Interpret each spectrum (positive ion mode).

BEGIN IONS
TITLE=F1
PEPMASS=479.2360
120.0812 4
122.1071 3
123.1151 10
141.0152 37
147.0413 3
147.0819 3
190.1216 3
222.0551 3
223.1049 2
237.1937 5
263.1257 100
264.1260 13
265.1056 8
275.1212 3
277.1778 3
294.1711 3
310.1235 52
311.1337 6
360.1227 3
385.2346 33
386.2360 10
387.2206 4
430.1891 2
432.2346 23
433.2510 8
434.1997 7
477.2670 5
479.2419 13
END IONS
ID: Ion C22H36N2NaO8+, likely [M+Na]+ of C22H36N2O8; structure open. It comes off at 522 s.

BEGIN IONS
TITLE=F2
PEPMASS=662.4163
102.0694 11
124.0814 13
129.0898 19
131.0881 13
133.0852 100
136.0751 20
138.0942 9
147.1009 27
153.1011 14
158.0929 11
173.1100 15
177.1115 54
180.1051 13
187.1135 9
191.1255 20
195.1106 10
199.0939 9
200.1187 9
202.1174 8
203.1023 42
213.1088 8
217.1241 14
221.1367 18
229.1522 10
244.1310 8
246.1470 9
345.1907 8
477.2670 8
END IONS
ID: Low-mass fragments fit 147.1009 C7H15O3+, 136.0751 C8H10NO+. Commonly read as 136.0751 (tyrosine immonium), though other structures fit. No confident formula. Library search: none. It comes off at 435 s.

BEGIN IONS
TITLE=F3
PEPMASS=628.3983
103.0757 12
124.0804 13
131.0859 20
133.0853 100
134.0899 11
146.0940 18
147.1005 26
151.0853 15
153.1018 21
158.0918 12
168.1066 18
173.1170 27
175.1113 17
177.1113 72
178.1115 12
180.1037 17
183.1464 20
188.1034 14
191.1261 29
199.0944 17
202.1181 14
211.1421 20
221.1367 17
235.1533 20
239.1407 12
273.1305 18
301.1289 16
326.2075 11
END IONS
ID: Low-mass fragments fit 173.1170 C9H17O3+, 158.0918 C6H12N3O2+, 153.1018 C8H13N2O+, 133.0853 C6H13O3+, 103.0757 C5H11O2+. Commonly read as 133.0853 (polyethylene glycol unit), though other structures fit. No confident formula. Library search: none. It comes off at 424 s.

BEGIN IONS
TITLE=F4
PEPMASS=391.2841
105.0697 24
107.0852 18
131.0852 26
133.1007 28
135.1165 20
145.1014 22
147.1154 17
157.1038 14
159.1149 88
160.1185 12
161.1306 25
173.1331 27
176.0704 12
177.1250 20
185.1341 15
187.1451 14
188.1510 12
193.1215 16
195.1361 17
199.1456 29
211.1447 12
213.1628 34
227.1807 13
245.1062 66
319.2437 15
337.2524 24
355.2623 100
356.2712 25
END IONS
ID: Ion C24H39O4+, likely [M+H]+ of C24H38O4; structure open. It comes off at 448 s.

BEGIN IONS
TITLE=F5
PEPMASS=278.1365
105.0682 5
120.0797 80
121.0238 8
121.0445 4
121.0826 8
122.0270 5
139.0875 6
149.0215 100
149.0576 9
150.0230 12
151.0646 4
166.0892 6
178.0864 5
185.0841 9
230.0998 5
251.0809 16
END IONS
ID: Best ion formula, uncertain: C15H20NO4+. This scan alone may not settle the call. Some main peaks are unassigned, so the spectrum may be mixed. It comes off at 520 s.

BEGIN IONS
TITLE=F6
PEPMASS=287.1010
110.0708 31
111.0800 4
112.0395 36 C5H6NO2+
120.0798 100 C8H10N+
121.0828 13
139.0490 5 C6H7N2O2+
140.0325 19
141.0373 4
147.0566 4
149.1097 4
175.9804 4
178.1319 5
198.1166 5
223.0884 12
223.1579 9
224.0914 10
228.2289 4
240.1524 5
241.0954 31 C14H13N2O2+
242.0967 9
251.1515 8
END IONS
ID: Ion C15H15N2O4+, likely [M+H]+ of C15H14N2O4; structure open. This scan alone may not settle the call. Estimated probability 0.72. It comes off at 509 s.

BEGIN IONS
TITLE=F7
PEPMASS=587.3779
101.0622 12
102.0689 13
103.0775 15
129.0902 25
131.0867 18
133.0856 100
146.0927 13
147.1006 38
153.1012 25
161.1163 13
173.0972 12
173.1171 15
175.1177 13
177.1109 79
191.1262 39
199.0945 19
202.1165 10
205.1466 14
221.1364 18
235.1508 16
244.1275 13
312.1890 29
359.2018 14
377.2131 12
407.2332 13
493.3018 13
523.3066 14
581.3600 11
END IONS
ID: Low-mass fragments fit 173.1171 C9H17O3+, 133.0856 C6H13O3+. Commonly read as 133.0856 (polyethylene glycol unit), though other structures fit. No confident formula. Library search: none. It comes off at 435 s.

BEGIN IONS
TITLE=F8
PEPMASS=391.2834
107.0847 17 C8H11+
109.0986 8
119.0854 13 C9H11+
120.0788 10
123.0792 10 C8H11O+
133.0979 6
135.1129 5
147.1151 6
149.1328 8 C11H17+
159.1152 15
161.1281 6
173.1335 5
174.1254 10
175.1102 16 C12H15O+
177.1270 6 C12H17O+
185.1313 7 C14H17+
193.1250 7
195.1401 8
197.1324 9 C15H17+
209.1489 5
213.1625 8 C16H21+
272.1186 8
338.2394 5
355.2631 14 C24H35O2+
356.2635 6
373.2721 100 C24H37O3+
374.2774 29
375.2774 5
END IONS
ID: [M+H]+ of C24H38O4; a weak lead is CC(CCC(=O)O)C1CCC2C3CC(=O)C4CC(O)CCC4(C)C3CCC12C or something close to it. Estimated probability 0.56. It comes off at 462 s.
Structure candidates for C24H38O4 [M+H]+, most likely first: CC(CCC(=O)O)C1CCC2C3CC(=O)C4CC(O)CCC4(C)C3CCC12C 0.26; 3a,7k-chenodeoxy-cholic-acid, CC(CCC(=O)O)C1CCC2C3C(=O)CC4CC(O)CCC4(C)C3CCC12C 0.06; 3beta-Hydroxy-11-oxo-5beta-cholan-24-oic Acid, CC(CCC(=O)O)C1CCC2C3CCC4CC(O)CCC4(C)C3C(=O)CC12C 0.04; none of these 0.64

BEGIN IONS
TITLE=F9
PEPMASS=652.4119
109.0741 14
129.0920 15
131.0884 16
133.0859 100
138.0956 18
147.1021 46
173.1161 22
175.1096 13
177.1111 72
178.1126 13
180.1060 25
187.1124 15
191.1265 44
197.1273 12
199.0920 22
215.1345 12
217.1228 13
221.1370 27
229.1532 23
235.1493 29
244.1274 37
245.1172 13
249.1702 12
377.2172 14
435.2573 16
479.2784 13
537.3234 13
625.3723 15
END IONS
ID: Low-mass fragments fit 133.0859 C6H13O3+. Commonly read as 133.0859 (polyethylene glycol unit), though other structures fit. No confident formula. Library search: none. It comes off at 442 s.

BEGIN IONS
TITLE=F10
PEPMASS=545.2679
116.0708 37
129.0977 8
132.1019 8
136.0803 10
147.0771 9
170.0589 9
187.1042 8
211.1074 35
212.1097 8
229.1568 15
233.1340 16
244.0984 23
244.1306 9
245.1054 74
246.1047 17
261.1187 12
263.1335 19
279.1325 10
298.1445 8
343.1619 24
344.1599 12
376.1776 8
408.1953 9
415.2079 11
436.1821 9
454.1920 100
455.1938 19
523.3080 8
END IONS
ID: Low-mass fragments fit 132.1019 C6H14NO2+, 116.0708 C5H10NO2+. No confident formula. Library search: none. It comes off at 462 s.

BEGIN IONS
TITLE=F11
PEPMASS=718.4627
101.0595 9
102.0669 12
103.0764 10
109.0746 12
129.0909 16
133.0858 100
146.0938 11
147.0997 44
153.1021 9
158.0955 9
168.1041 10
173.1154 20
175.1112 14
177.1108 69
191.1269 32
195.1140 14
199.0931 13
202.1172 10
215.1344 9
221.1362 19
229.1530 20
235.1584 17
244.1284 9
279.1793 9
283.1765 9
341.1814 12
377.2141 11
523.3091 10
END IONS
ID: Low-mass fragments fit 158.0955 C11H12N+, 153.1021 C8H13N2O+, 133.0858 C6H13O3+, 129.0909 C7H13O2+, 101.0595 C5H9O2+. Commonly read as 133.0858 (polyethylene glycol unit), though other structures fit. No confident formula. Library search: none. It comes off at 439 s.

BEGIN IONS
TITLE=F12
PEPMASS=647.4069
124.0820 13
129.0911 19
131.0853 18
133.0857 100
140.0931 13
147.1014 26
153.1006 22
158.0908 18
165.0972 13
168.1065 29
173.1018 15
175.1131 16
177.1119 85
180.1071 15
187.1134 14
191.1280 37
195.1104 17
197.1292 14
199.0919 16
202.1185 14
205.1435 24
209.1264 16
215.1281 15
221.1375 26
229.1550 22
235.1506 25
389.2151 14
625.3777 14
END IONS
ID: Low-mass fragments fit 147.1014 C7H15O3+, 133.0857 C6H13O3+, 131.0853 C10H11+, 129.0911 C7H13O2+. Commonly read as 133.0857 (polyethylene glycol unit), though other structures fit. No confident formula. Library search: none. It comes off at 433 s.

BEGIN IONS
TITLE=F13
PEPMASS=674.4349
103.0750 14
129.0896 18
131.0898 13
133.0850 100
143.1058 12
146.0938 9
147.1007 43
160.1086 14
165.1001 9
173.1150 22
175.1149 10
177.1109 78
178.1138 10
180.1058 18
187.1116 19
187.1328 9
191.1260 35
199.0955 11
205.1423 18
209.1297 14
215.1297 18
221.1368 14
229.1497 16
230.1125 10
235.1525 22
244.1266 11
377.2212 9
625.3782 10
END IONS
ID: Low-mass fragments fit 103.0750 C5H11O2+. No confident formula. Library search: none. It comes off at 440 s.

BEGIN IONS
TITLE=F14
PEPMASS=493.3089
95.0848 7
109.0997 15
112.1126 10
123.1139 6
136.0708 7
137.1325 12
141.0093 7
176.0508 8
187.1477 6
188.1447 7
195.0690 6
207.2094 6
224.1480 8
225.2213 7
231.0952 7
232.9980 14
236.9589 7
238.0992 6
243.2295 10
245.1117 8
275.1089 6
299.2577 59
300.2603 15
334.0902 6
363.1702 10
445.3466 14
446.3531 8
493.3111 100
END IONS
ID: Low-mass fragments fit 137.1325 C10H17+, 95.0848 C7H11+. No confident formula. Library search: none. It comes off at 512 s.

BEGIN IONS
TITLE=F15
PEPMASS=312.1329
101.0431 4
108.0438 6 C6H6NO+
108.0708 4
149.0361 4
153.0650 4 C7H9N2O2+
154.1201 4
162.1027 4 C9H12N3+
167.0609 20
170.1396 4
182.1032 4
184.1260 4
185.0700 100 C11H9N2O+
186.0731 19
191.1734 4
194.0687 7
195.0574 12
213.0638 34
214.0616 6
248.1168 11 C16H14N3+
249.1198 8
257.2310 4
266.1277 54 C16H16N3O+
267.1383 11
268.3020 6
280.1329 6
312.1313 9 C17H18N3O3+ (precursor)
END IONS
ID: Ion C17H18N3O3+, likely [M+H]+ of C17H17N3O3; structure open. This scan alone may not settle the call. Estimated probability 0.93. It comes off at 520 s.
Structure candidates for C17H17N3O3 [M+H]+, most likely first: CC(C)C(NC(=O)c1cc2c(cn1)[nH]c1ccccc12)C(=O)O 0.28; CC(C)C(NC(=O)c1nccc2c1[nH]c1ccccc12)C(=O)O (in silico) 0.08; none of these 0.64

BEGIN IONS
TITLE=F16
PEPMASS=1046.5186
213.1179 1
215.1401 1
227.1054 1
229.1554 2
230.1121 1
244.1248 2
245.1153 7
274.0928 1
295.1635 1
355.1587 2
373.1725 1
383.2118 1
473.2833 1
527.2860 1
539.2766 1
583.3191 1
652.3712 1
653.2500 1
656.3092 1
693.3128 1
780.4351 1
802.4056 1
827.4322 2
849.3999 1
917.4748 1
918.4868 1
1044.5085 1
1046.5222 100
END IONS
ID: Precursor loses C5H7NO3 to 917.4748. No confident formula. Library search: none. It comes off at 474 s.

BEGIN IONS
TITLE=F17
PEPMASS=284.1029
134.0739 5
140.0513 4
162.0318 3
164.0366 3
167.0580 40 C8H9NO3+•
168.0626 8
181.0776 3
185.0710 100 C11H9N2O+
186.0726 13
199.1016 3
213.0638 38
214.0682 3
238.0980 32
239.0945 5
239.1227 5
268.1212 4
END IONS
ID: Ion C15H14N3O3+, likely [M+H]+ of C15H13N3O3; structure open. This scan alone may not settle the call. Estimated probability 0.73. It comes off at 489 s.
Structure candidates for C15H13N3O3 [M+H]+, most likely first: 2-(9H-pyrido[3,4-b]indole-3-carbonylamino)propanoic acid, CC(NC(=O)c1cc2c(cn1)[nH]c1ccccc12)C(=O)O 0.21; CC(NC(=O)c1nccc2c1[nH]c1ccccc12)C(=O)O (in silico) 0.11; none of these 0.68

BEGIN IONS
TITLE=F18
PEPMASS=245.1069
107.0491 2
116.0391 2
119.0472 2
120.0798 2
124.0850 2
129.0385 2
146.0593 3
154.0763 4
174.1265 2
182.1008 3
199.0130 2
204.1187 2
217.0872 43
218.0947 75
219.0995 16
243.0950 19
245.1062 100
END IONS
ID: Ion formula C17H13N2+; adduct and structure open. This scan alone may not settle the call. It comes off at 479 s.

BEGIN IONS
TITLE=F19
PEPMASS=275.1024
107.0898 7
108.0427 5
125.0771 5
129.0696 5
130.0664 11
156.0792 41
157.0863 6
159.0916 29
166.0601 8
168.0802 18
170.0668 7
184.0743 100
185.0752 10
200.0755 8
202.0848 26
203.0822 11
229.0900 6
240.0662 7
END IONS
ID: Low-mass fragments fit 159.0916 C10H11N2+, 129.0696 C10H9+. Commonly read as 159.0916 (tryptophan immonium), though other structures fit. No confident formula. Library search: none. It comes off at 515 s.

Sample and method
Source: Cutibacterium acnes
Acquired on: maXis
Sample: material: culture supernatant XAD16 extract; method: C18 reversed phase, ESI positive, maXis Q-TOF; setting: anaerobic culture; medium: BHI liquid medium; strain: KPA171202; treatment: monoculture
Project: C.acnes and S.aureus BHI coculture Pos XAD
